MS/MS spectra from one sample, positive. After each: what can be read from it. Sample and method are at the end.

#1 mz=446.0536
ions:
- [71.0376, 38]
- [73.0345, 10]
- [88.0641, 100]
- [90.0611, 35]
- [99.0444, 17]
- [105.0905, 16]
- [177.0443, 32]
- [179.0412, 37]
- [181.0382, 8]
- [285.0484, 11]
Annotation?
No annotation. Elutes at 168 s. Energy setting: 35.

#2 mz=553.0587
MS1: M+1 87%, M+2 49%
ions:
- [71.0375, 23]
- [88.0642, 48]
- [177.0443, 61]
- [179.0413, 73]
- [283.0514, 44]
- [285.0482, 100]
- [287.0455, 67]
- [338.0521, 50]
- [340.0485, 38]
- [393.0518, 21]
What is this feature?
No annotation. Elutes at 169 s. Energy setting: 35.

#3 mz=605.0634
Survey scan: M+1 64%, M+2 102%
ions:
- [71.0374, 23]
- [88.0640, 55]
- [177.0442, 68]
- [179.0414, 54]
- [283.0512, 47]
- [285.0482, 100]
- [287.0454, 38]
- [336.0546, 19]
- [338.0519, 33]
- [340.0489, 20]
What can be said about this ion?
Unknown. Elutes at 170 s. Energy setting: 35.

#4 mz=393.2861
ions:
- [57.0703, 9, "C4H9+"]
- [209.1292, 5, "C11H17N2O2+"]
- [275.1765, 5, "C16H23N2O2+"]
- [292.2038, 4, "C16H26N3O2+"]
- [302.1877, 10]
- [376.2611, 100, "C21H34N3O3+ loss of NH3"]
What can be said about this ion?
[M+NH4]+ of C21H33N3O3; best candidate, uncertain: CC(C)(C)C(=O)Nc1cc(NC(=O)C(C)(C)C)cc(NC(=O)C(C)(C)C)c1. Class: Benzene and substituted derivatives. The spectrum may be mixed. Elutes at 171 s. Energy setting: 35.
Chance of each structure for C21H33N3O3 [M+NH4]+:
- CC(C)(C)C(=O)Nc1cc(NC(=O)C(C)(C)C)cc(NC(=O)C(C)(C)C)c1 (0.66)
- N-[3,5-bis(2-methylbutanoylamino)phenyl]-2-methylbutanamide, CCC(C)C(=O)Nc1cc(NC(=O)C(C)CC)cc(NC(=O)C(C)CC)c1 (0.05)
- none of these (0.29)

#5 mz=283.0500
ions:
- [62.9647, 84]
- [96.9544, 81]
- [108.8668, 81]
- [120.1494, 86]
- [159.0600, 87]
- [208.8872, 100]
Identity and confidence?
Likely inorganic or metal-containing ion. Elutes at 173 s. Energy setting: 35.

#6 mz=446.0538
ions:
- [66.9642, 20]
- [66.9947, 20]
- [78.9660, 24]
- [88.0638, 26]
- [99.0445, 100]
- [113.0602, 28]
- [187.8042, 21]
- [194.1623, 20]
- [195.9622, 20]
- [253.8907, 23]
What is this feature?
Not annotated. Elutes at 173 s. Energy setting: 35.

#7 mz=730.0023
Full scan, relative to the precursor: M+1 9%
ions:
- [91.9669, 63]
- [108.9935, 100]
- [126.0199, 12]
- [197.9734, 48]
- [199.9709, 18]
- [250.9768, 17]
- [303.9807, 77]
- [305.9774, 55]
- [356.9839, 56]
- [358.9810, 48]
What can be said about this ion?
Unassigned. Elutes at 175 s. Energy setting: 35.

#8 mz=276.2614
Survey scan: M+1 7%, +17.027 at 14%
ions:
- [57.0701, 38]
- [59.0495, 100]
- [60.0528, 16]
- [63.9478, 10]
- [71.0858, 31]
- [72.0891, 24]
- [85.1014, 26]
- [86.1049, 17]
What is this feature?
Ion C16H35O3+, likely [M+H]+ of C16H34O3; structure open. What was isolated is the M+1 isotope of that ion. Elutes at 175 s. Energy setting: 35.

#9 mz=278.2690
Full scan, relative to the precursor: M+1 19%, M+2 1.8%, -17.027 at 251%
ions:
- [57.0703, 39, "C4H9+"]
- [59.0496, 100, "C3H7O+"]
- [71.0860, 35, "C5H11+"]
- [85.1017, 27, "C6H13+"]
- [103.0759, 80, "C5H11O2+"]
- [121.0864, 11, "C5H13O3+"]
- [149.0245, 5]
What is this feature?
[M+NH4]+ of C15H32O3; a weak lead is 1-[2-(2-methoxyethoxy)ethoxy]decane, CCCCCCCCCCOCCOCCOC or something close to it. Class: Organooxygen compounds. Elutes at 175 s. Energy setting: 35.
Chance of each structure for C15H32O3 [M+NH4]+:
- 1-[2-(2-methoxyethoxy)ethoxy]decane, CCCCCCCCCCOCCOCCOC (0.52)
- 2-(1-decoxypropan-2-yloxy)ethanol, CCCCCCCCCCOCC(C)OCCO (0.04)
- none of these (0.44)

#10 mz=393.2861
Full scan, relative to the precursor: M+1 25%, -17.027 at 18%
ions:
- [57.0703, 13, "C4H9+"]
- [112.8965, 5]
- [209.1291, 6, "C11H17N2O2+"]
- [293.1872, 4, "C16H25N2O3+"]
- [302.1874, 15]
- [376.2610, 100, "C21H34N3O3+ loss of NH3"]
Identity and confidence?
[M+NH4]+ of C21H33N3O3; a weak lead is CC(C)(C)C(=O)Nc1cc(NC(=O)C(C)(C)C)cc(NC(=O)C(C)(C)C)c1 or something close to it. Elutes at 176 s. Energy setting: 35.
Chance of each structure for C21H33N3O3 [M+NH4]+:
- CC(C)(C)C(=O)Nc1cc(NC(=O)C(C)(C)C)cc(NC(=O)C(C)(C)C)c1 (0.36)
- none of these (0.64)

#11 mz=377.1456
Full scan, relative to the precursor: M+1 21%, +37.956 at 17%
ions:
- [57.0702, 10, "C4H9+"]
- [69.0338, 13, "C4H5O+"]
- [112.8961, 15]
- [149.9695, 10]
- [149.9927, 14]
- [150.0008, 11]
- [172.0872, 22, "C10H10N3+"]
- [216.0778, 12, "C11H10N3O2+"]
- [243.0886, 66, "C12H11N4O2+"]
- [377.1470, 100, "precursor"]
What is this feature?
[M+H]+ of C17H20N4O6; best candidate, uncertain: Riboflavin, Cc1cc2nc3c(=O)[nH]c(=O)nc-3n(CC(O)C(O)C(O)CO)c2cc1C. Class: Pteridines and derivatives. Elutes at 177 s. Energy setting: 35.
Chance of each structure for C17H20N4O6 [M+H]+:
- Riboflavin, Cc1cc2nc3c(=O)[nH]c(=O)nc-3n(CC(O)C(O)C(O)CO)c2cc1C (0.56)
- Cc1ccc2c(nc3c(=O)[nH]c(=O)nc-3n2CC(O)C(O)C(O)CO)c1C (0.07)
- none of these (0.37)

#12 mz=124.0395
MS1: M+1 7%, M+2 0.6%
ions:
- [68.0498, 3, "C4H6N+ loss of C2O2"]
- [80.0500, 43, "C5H6N+ loss of CO2"]
- [96.0449, 39, "C5H6NO+ loss of CO"]
- [124.0399, 100, "precursor"]
Best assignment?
Likely nicotinic acid, O=C(O)c1cccnc1 or a close isomer (C6H5NO2, [M+H]+). Class: Pyridines and derivatives. Elutes at 178 s. Energy setting: 35.
Chance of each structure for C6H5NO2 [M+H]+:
- nicotinic acid, O=C(O)c1cccnc1 (0.48)
- Isonicotinic acid, O=C(O)c1ccncc1 (0.07)
- 1,4-dihydrofuro[3,4-b]pyrrol-6-one, O=C1OCc2cc[nH]c21 (0.03)
- none of these (0.42)

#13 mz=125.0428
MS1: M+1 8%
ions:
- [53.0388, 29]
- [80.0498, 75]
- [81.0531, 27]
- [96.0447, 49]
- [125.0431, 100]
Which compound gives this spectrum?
[M+H]+ of C6H5NO2, probably nicotinic acid, O=C(O)c1cccnc1. Class: Pyridines and derivatives. What was isolated is the M+1 isotope of that ion. Elutes at 178 s. Energy setting: 35.

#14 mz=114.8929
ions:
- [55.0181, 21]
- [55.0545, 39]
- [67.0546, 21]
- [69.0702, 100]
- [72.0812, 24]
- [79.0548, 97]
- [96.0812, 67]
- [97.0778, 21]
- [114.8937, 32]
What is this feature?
No confident match or formula. The spectrum may be mixed. Elutes at 179 s. Energy setting: 35.

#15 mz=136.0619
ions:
- [60.0547, 10]
- [119.0357, 22, "C5H3N4+ loss of NH3"]
- [136.0625, 100, "precursor"]
What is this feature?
Ion formula C5H6N5+; adduct and structure open. A better scan would help confirm this. Elutes at 179 s. Energy setting: 35.

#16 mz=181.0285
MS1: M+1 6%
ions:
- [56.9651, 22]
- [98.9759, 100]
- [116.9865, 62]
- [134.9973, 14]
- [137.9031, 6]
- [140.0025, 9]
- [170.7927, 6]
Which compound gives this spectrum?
Likely inorganic or metal-containing ion. Elutes at 179 s. Energy setting: 35.

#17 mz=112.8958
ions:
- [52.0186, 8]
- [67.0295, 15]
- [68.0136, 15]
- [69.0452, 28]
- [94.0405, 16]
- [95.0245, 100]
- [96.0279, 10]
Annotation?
Unknown. Elutes at 180 s. Energy setting: 35.

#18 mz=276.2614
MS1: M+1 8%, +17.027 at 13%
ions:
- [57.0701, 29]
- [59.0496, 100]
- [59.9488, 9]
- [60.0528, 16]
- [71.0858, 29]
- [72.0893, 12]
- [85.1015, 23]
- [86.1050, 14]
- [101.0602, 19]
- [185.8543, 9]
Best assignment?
Ion C16H35O3+, likely [M+H]+ of C16H34O3; structure open. What was isolated is the M+1 isotope of that ion. Elutes at 180 s. Energy setting: 35.

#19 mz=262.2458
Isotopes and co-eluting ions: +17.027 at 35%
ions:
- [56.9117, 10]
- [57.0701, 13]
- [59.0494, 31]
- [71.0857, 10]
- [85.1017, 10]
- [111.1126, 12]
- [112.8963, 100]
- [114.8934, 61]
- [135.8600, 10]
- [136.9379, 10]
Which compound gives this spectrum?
Ion formula C15H33O3+; adduct and structure open. What was isolated is the M+1 isotope of that ion. Elutes at 181 s. Energy setting: 35.

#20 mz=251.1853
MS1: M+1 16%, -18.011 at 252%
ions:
- [57.0337, 19, "C3H5O+"]
- [59.0496, 100, "C3H7O+"]
- [123.1160, 5]
- [169.8889, 6]
- [182.9274, 6]
Best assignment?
[M+H]+ of C12H26O5, probably Tetrapropylene glycol, CC(O)COC(C)COC(C)COC(C)CO. Class: Organooxygen compounds. Elutes at 182 s. Energy setting: 35.
Chance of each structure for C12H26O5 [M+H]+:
- Tetrapropylene glycol, CC(O)COC(C)COC(C)COC(C)CO (0.71)
- CC(O)COC(C)COCC(C)OCC(C)O (0.06)
- CCC(O)OC(C)COCC(C)OC(O)CC (0.03)
- none of these (0.20)

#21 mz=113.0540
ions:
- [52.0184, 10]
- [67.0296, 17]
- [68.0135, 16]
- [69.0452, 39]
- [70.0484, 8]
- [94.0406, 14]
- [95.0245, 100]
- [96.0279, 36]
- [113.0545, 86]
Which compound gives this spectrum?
[M+H]+ of C4H5N3O, probably Cytosine, N=c1ccnc(O)[nH]1. Class: Diazines. What was isolated is the M+1 isotope of that ion. The spectrum may be mixed. Elutes at 182 s. Energy setting: 35.

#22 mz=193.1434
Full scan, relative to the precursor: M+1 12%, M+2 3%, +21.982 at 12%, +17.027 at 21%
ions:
- [59.0496, 100, "C3H7O+"]
- [107.0046, 4]
- [134.9411, 4]
What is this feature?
Best ion formula, uncertain: C9H21O4+. Elutes at 182 s. Energy setting: 35.

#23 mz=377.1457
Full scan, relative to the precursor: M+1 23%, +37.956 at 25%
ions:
- [61.0287, 10, "C2H5O2+"]
- [69.0340, 11, "C4H5O+"]
- [112.8966, 21]
- [171.0014, 10]
- [172.0871, 18, "C10H10N3+"]
- [216.0781, 15, "C11H10N3O2+"]
- [243.0888, 50, "C12H11N4O2+"]
- [304.3282, 10]
- [316.8661, 9]
- [377.1474, 100, "precursor"]
Best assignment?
[M+H]+ of C17H20N4O6; best candidate, uncertain: Riboflavin, Cc1cc2nc3c(=O)[nH]c(=O)nc-3n(CC(O)C(O)C(O)CO)c2cc1C. Class: Pteridines and derivatives. Elutes at 182 s. Energy setting: 35.
Chance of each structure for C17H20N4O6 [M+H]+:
- Riboflavin, Cc1cc2nc3c(=O)[nH]c(=O)nc-3n(CC(O)C(O)C(O)CO)c2cc1C (0.56)
- Cc1ccc2c(nc3c(=O)[nH]c(=O)nc-3n2CC(O)C(O)C(O)CO)c1C (0.07)
- none of these (0.37)

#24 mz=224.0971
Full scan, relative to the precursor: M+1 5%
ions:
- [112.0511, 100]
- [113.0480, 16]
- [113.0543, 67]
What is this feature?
Ion formula C8H11N6O2+; adduct and structure open. What was isolated is the M+1 isotope of that ion. Elutes at 182 s. Energy setting: 35.

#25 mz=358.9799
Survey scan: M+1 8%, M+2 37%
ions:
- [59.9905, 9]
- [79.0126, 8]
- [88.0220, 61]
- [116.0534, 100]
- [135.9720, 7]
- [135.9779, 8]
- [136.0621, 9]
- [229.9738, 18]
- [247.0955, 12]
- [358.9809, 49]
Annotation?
Reads as aluminium adduct ion (AlC15H8O7S+). Elutes at 183 s. Energy setting: 35.

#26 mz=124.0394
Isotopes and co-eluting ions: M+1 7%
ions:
- [68.0497, 3, "C4H6N+ loss of C2O2"]
- [80.0500, 41, "C5H6N+ loss of CO2"]
- [96.0449, 28, "C5H6NO+ loss of CO"]
- [101.8497, 3]
- [124.0399, 100, "precursor"]
Identity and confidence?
Likely nicotinic acid, O=C(O)c1cccnc1 or a close isomer (C6H5NO2, [M+H]+). Class: Pyridines and derivatives. Elutes at 183 s. Energy setting: 35.
Chance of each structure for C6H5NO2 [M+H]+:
- nicotinic acid, O=C(O)c1cccnc1 (0.47)
- Isonicotinic acid, O=C(O)c1ccncc1 (0.07)
- 1,4-dihydrofuro[3,4-b]pyrrol-6-one, O=C1OCc2cc[nH]c21 (0.03)
- none of these (0.43)

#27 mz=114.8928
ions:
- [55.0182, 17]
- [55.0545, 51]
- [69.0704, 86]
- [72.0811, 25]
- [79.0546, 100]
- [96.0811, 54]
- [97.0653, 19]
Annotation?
Unknown. The spectrum may be mixed. Elutes at 183 s. Energy setting: 35.

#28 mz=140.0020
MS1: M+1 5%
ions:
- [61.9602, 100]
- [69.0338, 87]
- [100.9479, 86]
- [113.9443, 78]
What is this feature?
Likely inorganic or metal-containing ion. Elutes at 184 s. Energy setting: 35.

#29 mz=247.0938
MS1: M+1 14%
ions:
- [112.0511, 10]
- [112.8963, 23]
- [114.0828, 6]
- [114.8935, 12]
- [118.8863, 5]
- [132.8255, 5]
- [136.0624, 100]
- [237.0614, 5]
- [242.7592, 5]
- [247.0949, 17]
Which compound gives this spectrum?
Not annotated. Elutes at 184 s. Energy setting: 35.

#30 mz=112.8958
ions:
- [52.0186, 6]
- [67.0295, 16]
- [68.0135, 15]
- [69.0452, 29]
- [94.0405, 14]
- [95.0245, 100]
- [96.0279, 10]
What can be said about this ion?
Not annotated. The spectrum may be mixed. Elutes at 185 s. Energy setting: 35.

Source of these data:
Organism: Vibrio cholerae
Mass spectrometer: Thermo Fusion Orbitrap
Sample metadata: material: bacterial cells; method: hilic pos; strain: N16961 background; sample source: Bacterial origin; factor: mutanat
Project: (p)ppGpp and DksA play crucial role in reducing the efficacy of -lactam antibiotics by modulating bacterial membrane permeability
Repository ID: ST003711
